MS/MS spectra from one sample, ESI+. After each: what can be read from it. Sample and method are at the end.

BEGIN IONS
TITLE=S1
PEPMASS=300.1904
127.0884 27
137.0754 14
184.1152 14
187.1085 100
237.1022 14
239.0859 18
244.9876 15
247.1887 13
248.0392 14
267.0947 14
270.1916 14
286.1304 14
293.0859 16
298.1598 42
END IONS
Ion formula probably C14H26N3O4+. This scan alone may not settle the call. Some main peaks are unassigned, so the spectrum may be mixed. Observed at 201 s.

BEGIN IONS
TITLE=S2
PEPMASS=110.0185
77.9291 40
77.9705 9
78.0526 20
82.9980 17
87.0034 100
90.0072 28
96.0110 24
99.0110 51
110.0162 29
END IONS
Reads as magnesium adduct ion (MgC2H7O2Na+). This scan alone may not settle the call. (p = 0.80). Observed at 202 s.

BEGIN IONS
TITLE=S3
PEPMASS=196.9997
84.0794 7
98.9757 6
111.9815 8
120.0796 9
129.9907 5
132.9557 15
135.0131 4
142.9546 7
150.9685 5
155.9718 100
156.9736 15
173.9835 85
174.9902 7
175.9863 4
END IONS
Likely inorganic or metal-containing ion. (p = 0.80). Observed at 202 s.

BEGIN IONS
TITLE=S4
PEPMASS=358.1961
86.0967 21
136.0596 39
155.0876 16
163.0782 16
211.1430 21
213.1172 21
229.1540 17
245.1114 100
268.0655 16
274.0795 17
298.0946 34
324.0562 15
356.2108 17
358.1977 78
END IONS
Precursor loses C5H7NO3 to 229.1540. Ion formula probably C16H28N3O6+. This scan alone may not settle the call. Observed at 203 s.

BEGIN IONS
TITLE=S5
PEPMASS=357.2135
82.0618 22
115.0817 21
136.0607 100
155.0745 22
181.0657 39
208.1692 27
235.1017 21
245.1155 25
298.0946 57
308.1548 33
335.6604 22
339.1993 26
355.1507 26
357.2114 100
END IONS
Precursor loses H2O to 339.1993. Ion formula probably C16H29N4O5+. This scan alone may not settle the call. Observed at 205 s.

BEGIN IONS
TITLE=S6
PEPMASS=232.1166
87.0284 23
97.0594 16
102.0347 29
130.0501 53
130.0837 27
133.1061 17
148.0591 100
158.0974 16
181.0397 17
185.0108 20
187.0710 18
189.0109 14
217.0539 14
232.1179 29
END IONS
The ion is C10H18NO5+. This scan alone may not settle the call. Observed at 208 s.

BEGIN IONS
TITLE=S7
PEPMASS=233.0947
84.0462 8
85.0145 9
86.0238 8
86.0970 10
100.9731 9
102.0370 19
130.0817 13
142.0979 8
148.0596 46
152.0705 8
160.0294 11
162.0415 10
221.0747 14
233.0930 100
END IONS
Small ions: 86.0970 C5H12N+, 86.0238 C3H4NO2+. Commonly read as 86.0970 (leucine or isoleucine immonium), though other structures fit. Observed at 209 s.

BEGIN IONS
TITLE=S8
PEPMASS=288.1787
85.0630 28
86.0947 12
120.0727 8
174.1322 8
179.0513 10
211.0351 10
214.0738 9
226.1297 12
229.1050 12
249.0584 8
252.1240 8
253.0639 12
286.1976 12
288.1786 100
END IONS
Precursor loses C3H9N to 229.1050. Ion formula probably C14H26NO5+. This scan alone may not settle the call. Observed at 209 s.

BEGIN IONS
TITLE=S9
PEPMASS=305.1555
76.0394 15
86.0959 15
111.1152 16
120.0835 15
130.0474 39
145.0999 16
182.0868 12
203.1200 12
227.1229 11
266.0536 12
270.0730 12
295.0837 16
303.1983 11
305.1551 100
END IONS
Small ions: 111.1152 C8H15+, 86.0959 C5H12N+, 76.0394 C2H6NO2+. Commonly read as 86.0959 (leucine or isoleucine immonium), though other structures fit. Observed at 211 s.

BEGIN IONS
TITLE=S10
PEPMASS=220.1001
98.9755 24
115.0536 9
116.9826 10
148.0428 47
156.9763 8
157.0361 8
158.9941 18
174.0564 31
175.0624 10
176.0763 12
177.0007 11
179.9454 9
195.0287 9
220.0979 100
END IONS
Precursor loses C2H6O to 174.0564. Ranked ion formulas (unconfirmed): C9H18NO3S+ (38% of fragment height). Observed at 212 s.

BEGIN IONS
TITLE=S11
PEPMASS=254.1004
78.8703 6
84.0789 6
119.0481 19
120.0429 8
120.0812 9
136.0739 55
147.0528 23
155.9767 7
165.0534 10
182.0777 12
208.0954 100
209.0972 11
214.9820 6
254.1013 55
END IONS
Precursor loses CH2O2 to 208.0954. Tentatively N-Lactoyl-tyrosine (N-Lac-Tyr), CC(O)C(=O)NC(Cc1ccc(O)cc1)C(=O)O or a related isomer (C12H15NO5, [M+H]+). Likely class: Carboxylic acids and derivatives. (p = 0.65). Observed at 212 s.
Candidates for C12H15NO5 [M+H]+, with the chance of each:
  N-Lactoyl-tyrosine (N-Lac-Tyr), CC(O)C(=O)NC(Cc1ccc(O)cc1)C(=O)O: 43%
  COCC(=O)NC(Cc1ccc(O)cc1)C(=O)O: 5%
  something else: 52%

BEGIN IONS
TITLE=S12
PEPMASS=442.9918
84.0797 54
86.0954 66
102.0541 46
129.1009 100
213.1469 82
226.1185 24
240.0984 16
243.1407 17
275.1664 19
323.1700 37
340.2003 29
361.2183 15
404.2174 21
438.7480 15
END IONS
Small ions: 102.0541 C4H8NO2+, 86.0954 C5H12N+, 84.0797 C5H10N+. Commonly read as 86.0954 (leucine or isoleucine immonium), 84.0797 (lysine or pipecolate immonium), though other structures fit. Observed at 214 s.

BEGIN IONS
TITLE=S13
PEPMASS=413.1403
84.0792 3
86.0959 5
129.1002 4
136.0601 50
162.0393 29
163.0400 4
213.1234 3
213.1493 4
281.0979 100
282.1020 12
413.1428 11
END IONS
Precursor loses C5H8O4 to 281.0979. [M+H]+ of C15H20N6O8; best candidate, uncertain: N6-Threonylcarbamoyladenosine, CC(O)C(NC(=O)Nc1ncnc2c1ncn2C1OC(CO)C(O)C1O)C(=O)O. (p = 0.52). Observed at 214 s.
Candidates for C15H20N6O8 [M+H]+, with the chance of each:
  N6-Threonylcarbamoyladenosine, CC(O)C(NC(=O)Nc1ncnc2c1ncn2C1OC(CO)C(O)C1O)C(=O)O: 52%
  something else: 48%

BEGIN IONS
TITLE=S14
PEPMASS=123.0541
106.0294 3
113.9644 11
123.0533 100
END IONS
Ion formula probably C6H7N2O+. This scan alone may not settle the call. Observed at 217 s.

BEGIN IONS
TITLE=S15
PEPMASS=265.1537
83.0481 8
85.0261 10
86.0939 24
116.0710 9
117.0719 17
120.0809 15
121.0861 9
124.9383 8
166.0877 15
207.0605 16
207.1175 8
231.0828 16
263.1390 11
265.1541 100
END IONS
The ion is C14H21N2O3+. This scan alone may not settle the call. Observed at 217 s.

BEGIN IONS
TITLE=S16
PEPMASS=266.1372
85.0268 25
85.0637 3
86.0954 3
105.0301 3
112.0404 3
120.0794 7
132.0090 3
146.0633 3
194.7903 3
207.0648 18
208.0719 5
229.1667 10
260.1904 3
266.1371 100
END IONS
Precursor loses C6H10O4 to 120.0794. Fragment formulas: 207.0648 C11H11O4+, 120.0794 C8H10N+, 86.0954 C5H12N+, 85.0268 C4H5O2+. Ion formula probably C14H20NO4+. (p = 0.83). Observed at 219 s.

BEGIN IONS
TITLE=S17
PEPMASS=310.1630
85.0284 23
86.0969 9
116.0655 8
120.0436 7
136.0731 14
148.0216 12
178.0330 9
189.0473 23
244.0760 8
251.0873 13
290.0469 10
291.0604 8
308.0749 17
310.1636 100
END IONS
Precursor loses C3H9N to 251.0873. Ion formula probably C16H24NO5+. This scan alone may not settle the call. Observed at 220 s.

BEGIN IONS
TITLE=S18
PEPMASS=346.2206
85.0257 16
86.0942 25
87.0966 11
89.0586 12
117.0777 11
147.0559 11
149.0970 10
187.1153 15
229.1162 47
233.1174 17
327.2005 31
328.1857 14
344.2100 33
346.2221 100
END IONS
Small ions: 89.0586 C4H9O2+. Commonly read as 89.0586 (polyethylene glycol unit), though other structures fit. Observed at 222 s.

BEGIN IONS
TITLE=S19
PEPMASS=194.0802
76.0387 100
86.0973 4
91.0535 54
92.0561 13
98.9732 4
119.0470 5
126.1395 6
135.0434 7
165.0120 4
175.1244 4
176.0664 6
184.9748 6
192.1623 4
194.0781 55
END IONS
[M+H]+ of C10H11NO3, probably Phenylacetylglycine, O=C(O)CNC(=O)Cc1ccccc1. (p = 0.87). Observed at 222 s.
Candidates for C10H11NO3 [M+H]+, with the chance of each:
  Phenylacetylglycine, O=C(O)CNC(=O)Cc1ccccc1: 87%
  something else: 13%

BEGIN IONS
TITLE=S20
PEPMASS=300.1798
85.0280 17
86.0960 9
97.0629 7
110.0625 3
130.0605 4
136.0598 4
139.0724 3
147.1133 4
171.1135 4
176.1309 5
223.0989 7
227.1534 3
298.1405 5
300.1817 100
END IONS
Small ions: 86.0960 C5H12N+, 85.0280 C4H5O2+. Commonly read as 86.0960 (leucine or isoleucine immonium), though other structures fit. Observed at 223 s.

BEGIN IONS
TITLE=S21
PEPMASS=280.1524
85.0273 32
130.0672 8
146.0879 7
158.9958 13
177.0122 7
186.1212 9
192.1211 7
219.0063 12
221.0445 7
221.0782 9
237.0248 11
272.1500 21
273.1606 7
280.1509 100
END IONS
Precursor loses C3H9N to 221.0782. The ion is C15H22NO4+. This scan alone may not settle the call. Observed at 224 s.

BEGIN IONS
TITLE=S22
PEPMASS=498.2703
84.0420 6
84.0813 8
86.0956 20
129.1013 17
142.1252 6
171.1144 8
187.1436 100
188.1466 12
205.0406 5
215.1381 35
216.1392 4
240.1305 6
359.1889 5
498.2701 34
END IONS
Small ions: 86.0956 C5H12N+, 84.0813 C5H10N+. Commonly read as 86.0956 (leucine or isoleucine immonium), though other structures fit. Observed at 224 s.

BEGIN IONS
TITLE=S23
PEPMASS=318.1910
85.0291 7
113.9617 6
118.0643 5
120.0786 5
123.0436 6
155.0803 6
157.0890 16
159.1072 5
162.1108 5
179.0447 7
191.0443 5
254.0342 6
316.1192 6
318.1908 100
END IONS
Ion formula probably C15H28NO6+. This scan alone may not settle the call. Observed at 224 s.

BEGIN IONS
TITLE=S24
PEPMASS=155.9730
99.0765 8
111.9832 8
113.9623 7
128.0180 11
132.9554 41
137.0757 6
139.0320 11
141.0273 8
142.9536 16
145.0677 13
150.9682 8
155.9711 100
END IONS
Likely inorganic or metal-containing ion. This scan alone may not settle the call. (p = 0.76). Observed at 227 s.

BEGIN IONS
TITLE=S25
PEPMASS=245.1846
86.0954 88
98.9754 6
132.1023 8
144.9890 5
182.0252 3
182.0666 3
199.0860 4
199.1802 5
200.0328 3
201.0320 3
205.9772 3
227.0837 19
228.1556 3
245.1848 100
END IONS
Likely formula C12H24N2O3 ([M+H]+, ion C12H25N2O3+). Likely class: Carboxylic acids and derivatives. This scan alone may not settle the call. (p = 0.89). Observed at 229 s.

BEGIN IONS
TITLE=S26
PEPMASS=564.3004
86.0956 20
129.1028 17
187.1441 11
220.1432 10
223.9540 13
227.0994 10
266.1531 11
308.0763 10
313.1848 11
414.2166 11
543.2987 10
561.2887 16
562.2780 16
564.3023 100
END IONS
Ion formula probably C28H48NNaO7P+. This scan alone may not settle the call. Observed at 229 s.

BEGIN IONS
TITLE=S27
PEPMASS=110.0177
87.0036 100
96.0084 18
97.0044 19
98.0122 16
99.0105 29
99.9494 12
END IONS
Reads as magnesium adduct ion (MgC2H7O2Na+). (p = 0.81). Observed at 229 s.

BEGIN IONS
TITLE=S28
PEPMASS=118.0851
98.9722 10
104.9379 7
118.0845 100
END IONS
The ion is C5H12NO2+. This scan alone may not settle the call. Observed at 229 s.

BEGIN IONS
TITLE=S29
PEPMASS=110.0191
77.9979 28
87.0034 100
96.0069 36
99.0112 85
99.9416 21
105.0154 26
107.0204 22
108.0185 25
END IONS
Reads as magnesium adduct ion (MgC2H7O2Na+). (p = 0.81). Observed at 230 s.

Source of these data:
Source: Mus musculus
Acquired on: maXis
Preparation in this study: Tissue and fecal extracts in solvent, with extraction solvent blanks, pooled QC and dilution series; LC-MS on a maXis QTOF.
Project: CalTech murine model autism study
